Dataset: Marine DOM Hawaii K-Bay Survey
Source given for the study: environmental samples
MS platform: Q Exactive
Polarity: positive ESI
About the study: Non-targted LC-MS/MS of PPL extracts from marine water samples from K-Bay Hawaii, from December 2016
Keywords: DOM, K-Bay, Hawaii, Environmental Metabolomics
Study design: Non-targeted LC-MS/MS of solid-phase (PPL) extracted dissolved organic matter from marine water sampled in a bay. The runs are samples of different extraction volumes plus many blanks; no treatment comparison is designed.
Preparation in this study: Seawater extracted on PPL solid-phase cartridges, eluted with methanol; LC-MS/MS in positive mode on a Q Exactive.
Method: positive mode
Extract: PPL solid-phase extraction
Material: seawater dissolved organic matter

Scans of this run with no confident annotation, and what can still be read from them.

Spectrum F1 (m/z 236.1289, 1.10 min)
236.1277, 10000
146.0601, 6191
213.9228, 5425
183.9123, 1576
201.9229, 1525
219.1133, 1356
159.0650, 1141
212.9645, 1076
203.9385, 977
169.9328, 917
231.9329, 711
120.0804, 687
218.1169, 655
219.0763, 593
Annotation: Likely formula C13H17NO3 ([M+H]+, ion C13H18NO3+).

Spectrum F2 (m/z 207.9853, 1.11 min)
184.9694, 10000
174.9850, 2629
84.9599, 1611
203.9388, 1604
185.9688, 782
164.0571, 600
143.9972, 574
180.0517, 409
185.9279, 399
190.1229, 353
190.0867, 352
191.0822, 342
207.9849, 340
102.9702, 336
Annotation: Likely inorganic or metal-containing ion.

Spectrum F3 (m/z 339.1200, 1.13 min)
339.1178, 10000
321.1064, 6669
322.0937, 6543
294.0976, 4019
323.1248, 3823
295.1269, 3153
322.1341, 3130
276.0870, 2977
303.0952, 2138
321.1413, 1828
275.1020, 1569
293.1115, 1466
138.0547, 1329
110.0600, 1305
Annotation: Neutral losses: NH3 to 322.0937, CH3NO to 294.0976. Candidate ion formulas, none certain: C15H19N2O7+, score 0.46. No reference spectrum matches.
